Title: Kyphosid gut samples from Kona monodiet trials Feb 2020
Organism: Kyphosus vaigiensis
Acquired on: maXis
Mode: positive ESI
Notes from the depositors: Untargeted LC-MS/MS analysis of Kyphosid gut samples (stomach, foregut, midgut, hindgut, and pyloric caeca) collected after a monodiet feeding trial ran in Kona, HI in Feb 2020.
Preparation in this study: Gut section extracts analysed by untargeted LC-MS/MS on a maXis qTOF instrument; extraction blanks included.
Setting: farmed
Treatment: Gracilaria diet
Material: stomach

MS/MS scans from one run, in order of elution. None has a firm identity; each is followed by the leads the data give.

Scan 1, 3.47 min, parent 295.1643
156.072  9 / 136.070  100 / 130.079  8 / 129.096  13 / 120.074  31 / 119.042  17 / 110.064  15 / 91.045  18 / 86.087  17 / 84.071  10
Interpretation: Ion formula C15H23N2O4+; adduct and structure open. This scan alone may not settle the call. Some main peaks are unassigned, so the spectrum may be mixed.

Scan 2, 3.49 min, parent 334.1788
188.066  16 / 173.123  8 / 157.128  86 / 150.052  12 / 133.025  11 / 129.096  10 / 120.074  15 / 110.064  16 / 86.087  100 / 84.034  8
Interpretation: Tentative composition C14H28N3O4S+. This scan alone may not settle the call. Some main peaks are unassigned, so the spectrum may be mixed.

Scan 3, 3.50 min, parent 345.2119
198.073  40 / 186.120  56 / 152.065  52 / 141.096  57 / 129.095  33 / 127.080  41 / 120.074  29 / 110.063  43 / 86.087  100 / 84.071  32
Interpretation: Tentative composition C15H29N4O5+. This scan alone may not settle the call. Some main peaks are unassigned, so the spectrum may be mixed.

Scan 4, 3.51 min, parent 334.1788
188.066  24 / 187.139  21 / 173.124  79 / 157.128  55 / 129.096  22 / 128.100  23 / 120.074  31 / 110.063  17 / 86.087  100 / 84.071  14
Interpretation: Ion formula C14H28N3O4S+; adduct and structure open. This scan alone may not settle the call. Some main peaks are unassigned, so the spectrum may be mixed.

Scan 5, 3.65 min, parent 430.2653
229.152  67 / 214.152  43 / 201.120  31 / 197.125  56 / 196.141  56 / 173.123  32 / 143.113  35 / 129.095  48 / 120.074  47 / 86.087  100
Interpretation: Tentative composition C19H36N5O6+. This scan alone may not settle the call.

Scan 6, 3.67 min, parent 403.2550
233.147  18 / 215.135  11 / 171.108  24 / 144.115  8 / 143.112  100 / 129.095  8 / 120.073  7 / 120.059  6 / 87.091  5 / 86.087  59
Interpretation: Tentative composition C18H35N4O6+. This scan alone may not settle the call. Some main peaks are unassigned, so the spectrum may be mixed.

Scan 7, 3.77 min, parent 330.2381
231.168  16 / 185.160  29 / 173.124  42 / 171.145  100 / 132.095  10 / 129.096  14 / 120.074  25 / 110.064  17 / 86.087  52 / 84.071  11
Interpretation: Tentative composition C16H32N3O4+. This scan alone may not settle the call. Some main peaks are unassigned, so the spectrum may be mixed.

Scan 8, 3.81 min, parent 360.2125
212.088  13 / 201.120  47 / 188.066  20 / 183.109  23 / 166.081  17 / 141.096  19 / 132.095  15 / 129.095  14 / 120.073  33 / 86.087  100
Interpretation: Tentative composition C16H30N3O6+. This scan alone may not settle the call. Some main peaks are unassigned, so the spectrum may be mixed.

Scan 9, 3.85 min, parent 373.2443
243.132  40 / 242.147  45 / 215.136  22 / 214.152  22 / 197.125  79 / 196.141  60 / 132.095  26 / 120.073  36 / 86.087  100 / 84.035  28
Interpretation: Ion formula C17H33N4O5+; adduct and structure open. This scan alone may not settle the call. Some main peaks are unassigned, so the spectrum may be mixed.

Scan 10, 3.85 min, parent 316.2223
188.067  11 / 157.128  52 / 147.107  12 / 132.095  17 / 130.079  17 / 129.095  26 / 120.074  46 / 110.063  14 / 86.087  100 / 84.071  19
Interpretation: Tentative composition C15H30N3O4+. This scan alone may not settle the call. Some main peaks are unassigned, so the spectrum may be mixed.

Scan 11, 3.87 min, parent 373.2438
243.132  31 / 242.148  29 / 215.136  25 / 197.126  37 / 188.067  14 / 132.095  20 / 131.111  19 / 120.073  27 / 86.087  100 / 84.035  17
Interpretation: Ion formula C17H33N4O5+; adduct and structure open. This scan alone may not settle the call. Some main peaks are unassigned, so the spectrum may be mixed.

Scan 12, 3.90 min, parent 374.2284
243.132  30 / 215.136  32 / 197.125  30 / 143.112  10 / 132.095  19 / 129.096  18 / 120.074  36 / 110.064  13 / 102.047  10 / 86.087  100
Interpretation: Ion formula C17H32N3O6+; adduct and structure open. This scan alone may not settle the call. Some main peaks are unassigned, so the spectrum may be mixed.

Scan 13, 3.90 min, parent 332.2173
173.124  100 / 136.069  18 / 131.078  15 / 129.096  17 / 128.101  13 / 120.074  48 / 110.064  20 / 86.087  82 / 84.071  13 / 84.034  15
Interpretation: Tentative composition C15H30N3O5+. This scan alone may not settle the call. Some main peaks are unassigned, so the spectrum may be mixed.

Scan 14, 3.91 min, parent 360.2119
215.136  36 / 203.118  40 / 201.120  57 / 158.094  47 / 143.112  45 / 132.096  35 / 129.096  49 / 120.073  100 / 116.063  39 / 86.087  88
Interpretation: Tentative composition C16H30N3O6+. This scan alone may not settle the call. Some main peaks are unassigned, so the spectrum may be mixed.

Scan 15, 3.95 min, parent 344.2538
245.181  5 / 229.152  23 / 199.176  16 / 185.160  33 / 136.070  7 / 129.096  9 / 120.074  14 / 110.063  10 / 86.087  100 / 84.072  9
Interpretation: Tentative composition C17H34N3O4+. This scan alone may not settle the call. Some main peaks are unassigned, so the spectrum may be mixed.

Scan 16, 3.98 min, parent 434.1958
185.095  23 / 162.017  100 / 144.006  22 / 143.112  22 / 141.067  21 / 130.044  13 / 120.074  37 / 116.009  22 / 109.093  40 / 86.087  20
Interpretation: Ion formula C18H32N3O7S+; adduct and structure open. This scan alone may not settle the call.

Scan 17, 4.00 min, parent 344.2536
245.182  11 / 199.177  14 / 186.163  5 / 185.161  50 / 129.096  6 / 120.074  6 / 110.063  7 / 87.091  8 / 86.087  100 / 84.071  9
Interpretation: Ion formula C17H34N3O4+; adduct and structure open. This scan alone may not settle the call. Some main peaks are unassigned, so the spectrum may be mixed.

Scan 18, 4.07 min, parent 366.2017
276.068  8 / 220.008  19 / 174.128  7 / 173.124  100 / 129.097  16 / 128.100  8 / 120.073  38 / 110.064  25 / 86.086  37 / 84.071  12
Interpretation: Tentative composition C18H28N3O5+. This scan alone may not settle the call. Some main peaks are unassigned, so the spectrum may be mixed.

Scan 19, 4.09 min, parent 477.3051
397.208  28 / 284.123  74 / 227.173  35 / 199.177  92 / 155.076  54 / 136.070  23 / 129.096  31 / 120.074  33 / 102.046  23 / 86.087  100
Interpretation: Tentative composition C23H42N4NaO5+. Another ion of the same compound would help confirm this.

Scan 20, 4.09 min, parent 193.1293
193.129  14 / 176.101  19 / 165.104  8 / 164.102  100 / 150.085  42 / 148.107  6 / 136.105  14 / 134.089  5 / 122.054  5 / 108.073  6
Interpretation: Mass differences fit NH3 to 176.101. Fragments with one fitting formula: 148.107 C5H14N3O2+. No formula scored well. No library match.

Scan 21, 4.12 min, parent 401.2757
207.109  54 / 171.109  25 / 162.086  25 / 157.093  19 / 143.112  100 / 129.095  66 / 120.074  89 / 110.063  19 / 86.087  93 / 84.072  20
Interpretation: Ion formula C19H37N4O5+; adduct and structure open. This scan alone may not settle the call. Some main peaks are unassigned, so the spectrum may be mixed.

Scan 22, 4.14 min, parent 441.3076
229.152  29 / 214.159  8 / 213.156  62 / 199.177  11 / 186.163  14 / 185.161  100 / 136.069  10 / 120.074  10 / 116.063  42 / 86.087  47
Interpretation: Ion formula C22H41N4O5+; adduct and structure open. This scan alone may not settle the call. Some main peaks are unassigned, so the spectrum may be mixed.

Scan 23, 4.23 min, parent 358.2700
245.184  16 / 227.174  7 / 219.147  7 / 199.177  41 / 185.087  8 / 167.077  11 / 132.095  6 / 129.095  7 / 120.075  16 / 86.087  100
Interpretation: Ion formula C18H36N3O4+; adduct and structure open. This scan alone may not settle the call. Some main peaks are unassigned, so the spectrum may be mixed.

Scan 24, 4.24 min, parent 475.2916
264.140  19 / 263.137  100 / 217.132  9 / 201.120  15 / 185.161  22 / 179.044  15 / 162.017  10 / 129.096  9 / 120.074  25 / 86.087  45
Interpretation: Ion formula C25H39N4O5+; adduct and structure open. This scan alone may not settle the call. Some main peaks are unassigned, so the spectrum may be mixed.

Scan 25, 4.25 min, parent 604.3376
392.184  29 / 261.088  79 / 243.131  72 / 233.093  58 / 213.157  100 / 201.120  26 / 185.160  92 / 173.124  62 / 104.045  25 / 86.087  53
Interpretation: C27H50N5O8S+; most likely C27H49N5O8S as [M+H]+. No structure assigned.
Peaks: 243.131 = C9H17N5O3+•; 261.088 = C10H17N2O4S+

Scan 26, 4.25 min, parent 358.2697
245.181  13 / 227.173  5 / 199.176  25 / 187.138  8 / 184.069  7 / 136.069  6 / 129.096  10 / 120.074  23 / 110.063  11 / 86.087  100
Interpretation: Ion formula C18H36N3O4+; adduct and structure open. This scan alone may not settle the call. Some main peaks are unassigned, so the spectrum may be mixed.

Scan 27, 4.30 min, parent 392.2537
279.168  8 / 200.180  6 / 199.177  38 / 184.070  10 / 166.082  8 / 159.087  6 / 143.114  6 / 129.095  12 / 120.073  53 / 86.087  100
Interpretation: Tentative composition C21H34N3O4+. This scan alone may not settle the call. Some main peaks are unassigned, so the spectrum may be mixed.

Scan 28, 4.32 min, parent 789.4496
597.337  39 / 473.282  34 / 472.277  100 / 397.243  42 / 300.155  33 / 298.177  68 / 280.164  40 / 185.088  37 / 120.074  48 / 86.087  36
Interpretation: C38H61N8O10+; most likely C38H60N8O10 as [M+H]+. No structure assigned. Class: Polypeptides. This scan alone may not settle the call.
Peaks: 280.164 = C14H22N3O3+; 298.177 = C15H20N7+; 300.155 = C14H18N7O+; 597.337 = C31H45N6O6+

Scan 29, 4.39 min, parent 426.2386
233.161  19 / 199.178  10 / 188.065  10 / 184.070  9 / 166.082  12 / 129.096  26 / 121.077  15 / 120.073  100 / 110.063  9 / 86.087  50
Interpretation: Ion formula C24H32N3O4+; adduct and structure open. This scan alone may not settle the call. Some main peaks are unassigned, so the spectrum may be mixed.

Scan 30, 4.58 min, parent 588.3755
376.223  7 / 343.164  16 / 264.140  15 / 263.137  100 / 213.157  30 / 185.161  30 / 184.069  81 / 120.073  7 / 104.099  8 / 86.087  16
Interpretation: C31H50N5O6+; most likely C31H49N5O6 as [M+H]+. No structure assigned. Class: Polypeptides. This scan alone may not settle the call.
Possible structures for C31H49N5O6 [M+H]+ (probability): CCC(C)C(NC(=O)C(N)C(C)C)C(=O)NC(C(=O)N1CCCC1C(=O)NC(Cc1ccccc1)C(=O)O)C(C)CC (in silico), p=10%; none of these, p=90%
Peaks: 263.137 = C14H19N2O3+; 343.164 = C19H23N2O4+

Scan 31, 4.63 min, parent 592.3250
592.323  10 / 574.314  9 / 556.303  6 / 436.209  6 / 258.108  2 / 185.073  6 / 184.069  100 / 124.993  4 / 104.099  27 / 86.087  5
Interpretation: Tentative composition C28H51NO10P+.

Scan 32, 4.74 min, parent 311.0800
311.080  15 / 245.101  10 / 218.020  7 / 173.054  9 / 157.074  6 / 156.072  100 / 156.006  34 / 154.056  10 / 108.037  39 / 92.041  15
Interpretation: Likely Sulfadimethoxine, COc1cc(NS(=O)(=O)c2ccc(N)cc2)nc(OC)n1 or a close isomer (C12H14N4O4S, [M+H]+).
Possible structures for C12H14N4O4S [M+H]+ (probability): Sulfadimethoxine, COc1cc(NS(=O)(=O)c2ccc(N)cc2)nc(OC)n1, p=24%; Sulfadoxine, COc1ncnc(NS(=O)(=O)c2ccc(N)cc2)c1OC, p=11%; sulphamoprine, COc1cc(OC)nc(NS(=O)(=O)c2ccc(N)cc2)n1, p=3%; none of these, p=62%
Peaks: 154.056 = C7H10N2S+•; 311.080 = C12H15N4O4S+ (precursor)

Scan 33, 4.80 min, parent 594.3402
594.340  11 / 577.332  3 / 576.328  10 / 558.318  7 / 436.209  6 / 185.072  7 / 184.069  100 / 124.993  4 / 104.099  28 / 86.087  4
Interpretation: Tentative composition C28H53NO10P+.

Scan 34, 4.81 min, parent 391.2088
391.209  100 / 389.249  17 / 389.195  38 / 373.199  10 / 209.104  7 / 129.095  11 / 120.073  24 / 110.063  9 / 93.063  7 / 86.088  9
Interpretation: Tentative composition C20H32NaO6+. This scan alone may not settle the call.
